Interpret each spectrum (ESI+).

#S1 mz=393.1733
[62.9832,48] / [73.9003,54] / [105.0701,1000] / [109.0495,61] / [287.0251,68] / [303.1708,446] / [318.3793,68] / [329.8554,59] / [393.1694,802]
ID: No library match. No formula scored well. Fragments with one fitting formula: 109.0495 C3H9O4+, 105.0701 C8H9+. It comes off at 0.6 min.

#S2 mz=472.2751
[71.0495,110] C4H7O+ / [75.0444,83] C3H7O2+ / [81.0337,129] C5H5O+ / [87.0437,66] C4H7O2+ / [90.0522,53] / [95.0492,65] C6H7O+ / [97.0286,771] C5H5O2+ / [99.0441,142] C5H7O2+ / [101.0596,110] C5H9O2+ / [109.0285,92] C6H5O2+ / [111.0443,410] C6H7O2+ / [113.0595,130] C6H9O2+ / [115.0390,60] C5H7O3+ / [125.0600,76] C7H9O2+ / [127.0755,146] C7H11O2+ / [141.0545,289] C7H9O3+ / [155.0705,663] C8H11O3+ / [173.0809,1000] C8H13O4+ / [187.0969,174] C9H15O4+ / [205.1073,232] C9H17O5+ / [344.9360,57] / [472.2772,94] precursor
ID: [M+NH4]+ of C20H38O11; a weak lead is COCC1OC(OC2C(OC)OC(COC)C(OC)C2OC)C(OC)C(OC)C1OC or something close to it. Confidence 0.51. It comes off at 1.5 min.
Ranked candidates for C20H38O11 [M+NH4]+: COCC1OC(OC2(COC)OC(COC)C(OC)C2OC)C(OC)C(OC)C1OC (9%); Methyl cellulose, COCC1OC(OC2C(COC)OC(OC)C(OC)C2OC)C(OC)C(OC)C1OC (9%); COCC1OC(OC2C(OC)OC(COC)C(OC)C2OC)C(OC)C(OC)C1OC (4%); COCC1OC(OCC2OC(COC)(OC)C(OC)C2OC)C(OC)C(OC)C1OC (3%); none of these (75%)

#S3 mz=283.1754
[89.0599,1000] C4H9O2+ from *CCOCCO / [107.0702,33] / [133.0861,419] C6H13O3+ from *CCOCCOCCO / [177.1130,67] C8H17O4+ from *CCOCCOCCOCCO / [225.1090,39] / [265.1422,64]
ID: Likely Hexaethylene glycol, OCCOCCOCCOCCOCCOCCO (C12H26O7, [M+H]+). Confidence 0.82. It comes off at 1.6 min.
Ranked candidates for C12H26O7 [M+H]+: Hexaethylene glycol, OCCOCCOCCOCCOCCOCCO (82%); none of these (18%)

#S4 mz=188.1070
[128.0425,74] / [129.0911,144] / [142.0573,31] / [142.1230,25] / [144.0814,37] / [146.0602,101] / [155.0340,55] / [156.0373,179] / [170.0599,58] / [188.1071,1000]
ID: Tentative composition C12H14NO+. The call may need more than this one scan. It comes off at 1.6 min.

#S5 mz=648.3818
[69.0339,133] C4H5O+ / [71.0496,68] C4H7O+ / [81.0337,97] C5H5O+ / [83.0499,65] C5H7O+ / [87.0442,389] C4H7O2+ / [89.0599,1000] C4H9O2+ / [95.0493,104] C6H7O+ / [97.0285,280] C5H5O2+ / [99.0440,400] C5H7O2+ / [111.0442,305] C6H7O2+ / [113.0596,100] C6H9O2+ / [129.0547,59] C6H9O3+ / [131.0705,96] C6H11O3+ / [133.0860,668] C6H13O3+ / [141.0546,171] C7H9O3+ / [155.0705,675] C8H11O3+ / [173.0811,551] C8H13O4+ / [177.1118,167] C8H17O4+ / [205.1072,167] C9H17O5+ / [281.3007,63] / [484.7731,76]
ID: Ion C28H58NO15+, likely [M+NH4]+ of C28H54O15; structure open. This scan alone may not settle the call. Confidence 0.89. It comes off at 2.8 min.
Ranked candidates for C28H54O15 [M+NH4]+: OCCOCCOCCOCCOCCOCCOC1COC2C(OCCOCCOCCOCCOCCO)COC12 (in silico) (11%); none of these (89%)

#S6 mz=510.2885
[81.0708,53] C6H9+ / [83.0491,61] C5H7O+ / [87.0444,95] C4H7O2+ / [89.0547,64] / [89.0599,431] / [119.1090,39] / [127.1117,41] C8H15O+ / [128.0706,504] C6H10NO2+ / [131.1464,47] / [133.0863,251] / [140.1073,57] C8H14NO+ / [198.9645,87] / [226.7444,44] / [255.2123,75] / [412.3214,806] C27H42NO2+ (H2O4S lost) / [430.3316,487] C27H44NO3+ (SO3 lost) / [510.2879,1000] precursor
ID: Tentative composition C27H44NO6S+. Confidence 0.63. It comes off at 2.9 min.

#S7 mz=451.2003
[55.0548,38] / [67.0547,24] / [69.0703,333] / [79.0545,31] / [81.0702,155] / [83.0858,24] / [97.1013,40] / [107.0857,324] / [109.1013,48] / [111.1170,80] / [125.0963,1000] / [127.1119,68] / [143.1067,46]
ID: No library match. Formula candidates: C20H35O9S+, score 0.34. Fragments with one fitting formula: 127.1119 C8H15O+, 125.0963 C8H13O+, 111.1170 C8H15+, 107.0857 C8H11+, 81.0702 C6H9+, 69.0703 C5H9+. It comes off at 3.0 min.

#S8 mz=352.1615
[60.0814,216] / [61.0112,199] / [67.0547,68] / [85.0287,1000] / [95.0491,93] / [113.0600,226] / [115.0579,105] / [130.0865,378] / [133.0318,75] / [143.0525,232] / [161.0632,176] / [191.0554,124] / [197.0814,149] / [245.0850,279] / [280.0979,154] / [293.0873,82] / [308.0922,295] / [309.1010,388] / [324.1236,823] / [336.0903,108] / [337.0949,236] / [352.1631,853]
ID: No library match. No formula scored well. Fragments with one fitting formula: 130.0865 C6H12NO2+, 113.0600 C6H9O2+, 95.0491 C6H7O+, 85.0287 C4H5O2+, 67.0547 C5H7+, 60.0814 C3H10N+. It comes off at 3.0 min.

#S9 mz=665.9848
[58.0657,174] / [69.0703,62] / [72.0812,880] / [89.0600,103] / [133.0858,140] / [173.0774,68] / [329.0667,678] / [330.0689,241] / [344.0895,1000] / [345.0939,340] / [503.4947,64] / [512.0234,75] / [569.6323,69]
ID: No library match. No formula scored well. Fragments with one fitting formula: 133.0858 C6H13O3+, 89.0600 C4H9O2+, 72.0812 C4H10N+, 69.0703 C5H9+, 58.0657 C3H8N+. It comes off at 3.2 min.

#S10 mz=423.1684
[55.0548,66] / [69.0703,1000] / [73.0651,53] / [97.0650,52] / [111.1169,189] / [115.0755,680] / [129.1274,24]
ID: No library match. Formula candidates: C18H31O9S+, score 0.86. Under C18H31O9S+: peaks explained: 115.0755 C6H11O2+, 111.1169 C8H15+, 97.0650 C6H9O+, 73.0651 C4H9O+, 69.0703 C5H9+, 55.0548 C4H7+. It comes off at 3.2 min.

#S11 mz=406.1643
[89.0598,49] / [133.0856,24] / [292.0967,36] / [320.0929,27] / [321.0994,106] C19H15NO4+• / [336.1233,1000] C20H18NO4+ (C4H6O lost) / [406.1644,260] precursor
ID: Tentative composition C24H24NO5+. Confidence 0.57. It comes off at 3.3 min.
Ranked candidates for C24H23NO5 [M+H]+: COc1ccc2c(c1)c(C=C1Oc3cc(OC(=O)C(C)C)cc(C)c3C1=O)cn2C (42%); none of these (58%)

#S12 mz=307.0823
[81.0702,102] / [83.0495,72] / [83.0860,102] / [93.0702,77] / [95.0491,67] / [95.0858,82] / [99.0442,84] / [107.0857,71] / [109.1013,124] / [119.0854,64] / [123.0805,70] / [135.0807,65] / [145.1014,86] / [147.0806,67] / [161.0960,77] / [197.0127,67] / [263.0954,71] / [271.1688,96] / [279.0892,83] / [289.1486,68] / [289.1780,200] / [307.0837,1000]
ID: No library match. No formula scored well. Fragments with one fitting formula: 145.1014 C11H13+, 135.0807 C9H11O+, 123.0805 C8H11O+, 119.0854 C9H11+, 107.0857 C8H11+, 99.0442 C5H7O2+, 95.0858 C7H11+, 95.0491 C6H7O+, 93.0702 C7H9+, 83.0860 C6H11+, 83.0495 C5H7O+, 81.0702 C6H9+. It comes off at 3.3 min.

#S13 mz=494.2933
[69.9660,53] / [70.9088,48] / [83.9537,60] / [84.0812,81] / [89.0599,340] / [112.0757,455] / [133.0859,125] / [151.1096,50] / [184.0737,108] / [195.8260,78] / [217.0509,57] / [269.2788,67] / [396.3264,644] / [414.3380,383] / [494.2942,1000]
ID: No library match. No formula scored well. Mass differences fit SO3 to 414.3380. Fragments with one fitting formula: 133.0859 C6H13O3+, 112.0757 C6H10NO+, 89.0599 C4H9O2+, 84.0812 C5H10N+. It comes off at 3.3 min.

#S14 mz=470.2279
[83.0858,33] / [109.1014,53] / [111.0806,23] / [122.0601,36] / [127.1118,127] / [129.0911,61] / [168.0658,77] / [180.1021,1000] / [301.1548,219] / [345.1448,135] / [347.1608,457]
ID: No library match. Formula candidates: C21H38NNaO7P+, score 0.25. Fragments with one fitting formula: 168.0658 C8H10NO3+, 129.0911 C7H13O2+, 127.1118 C8H15O+, 109.1014 C8H13+. It comes off at 3.3 min.

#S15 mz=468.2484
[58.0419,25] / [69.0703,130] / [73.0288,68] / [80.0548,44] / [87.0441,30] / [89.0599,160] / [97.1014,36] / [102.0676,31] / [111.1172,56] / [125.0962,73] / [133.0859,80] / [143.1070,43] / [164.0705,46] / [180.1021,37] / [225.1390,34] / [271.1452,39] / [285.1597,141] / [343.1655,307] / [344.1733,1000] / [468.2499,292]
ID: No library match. No formula scored well. Fragments with one fitting formula: 133.0859 C6H13O3+, 125.0962 C8H13O+, 111.1172 C8H15+, 89.0599 C4H9O2+, 73.0288 C3H5O2+, 69.0703 C5H9+. It comes off at 3.4 min.

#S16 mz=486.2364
[55.0549,108] C4H7+ / [67.0546,41] C5H7+ / [69.0339,23] / [69.0703,1000] C5H9+ / [83.0857,84] C6H11+ / [89.0598,31] / [97.1013,265] C7H13+ / [107.0857,35] / [109.1014,58] C8H13+ / [111.1169,509] C8H15+ / [125.0962,481] C8H13O+ / [127.1117,106] C8H15O+ / [128.1156,23] / [129.1272,86] C8H17O+ / [143.1068,509] C8H15O2+ / [305.0689,58] / [323.0799,295] / [433.1893,38]
ID: Tentative composition C20H40NO10S+. Another ion of the same compound would help confirm this. Confidence 0.65. It comes off at 3.5 min.

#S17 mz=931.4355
[69.0702,140] C5H9+ / [109.1014,30] / [111.1168,23] / [127.1121,64] C8H15O+ / [151.1095,86] C8H16NaO+ / [169.1201,72] C8H18NaO2+ / [202.9622,617] / [220.9730,1000] / [233.1146,29] / [249.1094,87] C12H18NaO4+ / [250.1146,25] / [251.1257,217] C12H20NaO4+ / [313.0714,43] / [329.0682,38] / [331.0827,502] / [349.0939,143] / [441.1908,142] / [459.2032,362] / [477.2134,232]
ID: Ion C40H76NaO18S2+, likely [2M+Na]+ of C20H38O9S; structure open. Another ion of the same compound would help confirm this. Confidence 0.78. It comes off at 3.5 min.

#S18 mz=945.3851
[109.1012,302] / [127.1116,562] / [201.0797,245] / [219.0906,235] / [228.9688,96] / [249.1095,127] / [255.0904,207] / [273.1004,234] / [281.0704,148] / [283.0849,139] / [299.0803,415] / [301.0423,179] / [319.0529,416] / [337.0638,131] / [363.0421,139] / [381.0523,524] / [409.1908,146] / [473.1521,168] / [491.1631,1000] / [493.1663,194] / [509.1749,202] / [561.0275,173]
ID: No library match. No formula scored well. Fragments with one fitting formula: 127.1116 C8H15O+, 109.1012 C8H13+. It comes off at 3.5 min.

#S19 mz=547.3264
[81.0702,26] / [89.0599,34] / [95.0858,24] / [107.0859,21] / [133.0862,29] / [227.1545,37] / [241.1708,26] / [255.1854,29] / [281.1651,28] / [285.1607,26] / [297.1608,32] / [298.1669,21] / [299.1759,1000] C18H23N2O2+ / [300.1838,694] C18H24N2O2+• / [422.2450,69] C25H32N3O3+ / [423.2523,171] / [424.2582,72] / [547.3262,434] precursor
ID: Ion C32H43N4O4+, likely [M+H]+ of C32H42N4O4; structure open. Confidence 0.79. It comes off at 3.7 min.

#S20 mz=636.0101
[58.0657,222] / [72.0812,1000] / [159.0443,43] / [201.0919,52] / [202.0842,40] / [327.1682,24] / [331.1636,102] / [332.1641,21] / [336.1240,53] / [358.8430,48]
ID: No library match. No formula scored well. Fragments with one fitting formula: 72.0812 C4H10N+, 58.0657 C3H8N+. It comes off at 3.8 min.

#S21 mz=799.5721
[62.0311,25] / [91.9024,27] / [94.8554,29] / [161.1342,30] / [213.1632,67] C16H21+ / [226.0529,32] / [241.1951,44] C18H25+ / [319.2426,51] C24H31+ / [337.2525,108] C24H33O+ / [355.2639,1000] C24H35O2+ / [371.1098,39] / [373.2751,323] C24H37O3+ / [468.8010,32] / [498.3864,35] / [749.1330,37]
ID: Tentative composition C48H79O9+. Another ion of the same compound would help confirm this. Confidence 0.55. It comes off at 3.8 min.

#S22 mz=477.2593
[59.0498,51] C3H7O+ / [69.0703,63] C5H9+ / [73.0288,149] C3H5O2+ / [81.0703,68] C6H9+ / [125.0968,60] C8H13O+ / [146.0600,86] C9H8NO+ / [147.0557,52] C8H7N2O+ / [184.0757,56] C12H10NO+ / [198.0921,84] C13H12NO+ / [212.0709,130] C13H10NO2+ / [219.0774,79] C11H11N2O3+ / [220.9730,103] / [268.1701,74] C18H22NO+ / [282.1848,119] C19H24NO+ / [284.2032,174] / [285.1963,323] C18H25N2O+ / [292.1687,90] / [310.1811,193] C20H24NO2+ / [327.2070,147] C20H27N2O2+ / [328.1915,101] C20H26NO3+ / [336.1224,91] / [345.2181,1000] C20H29N2O3+
ID: Ion C25H37N2O7+, likely [M+H]+ of C25H36N2O7; structure open. Confidence 0.83. It comes off at 3.8 min.

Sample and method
Organism: Homo sapiens
Acquired on: Q Exactive
Sample metadata: extract: ethanol-water (9:1); treatment: bacteriophage therapy with antibiotics; method: C18 reverse phase, positive ESI, Q Exactive; time: day 5; clinical group: Staphylococcus aureus device infection; material: feces swab
Data set: Bacteriophage
Repository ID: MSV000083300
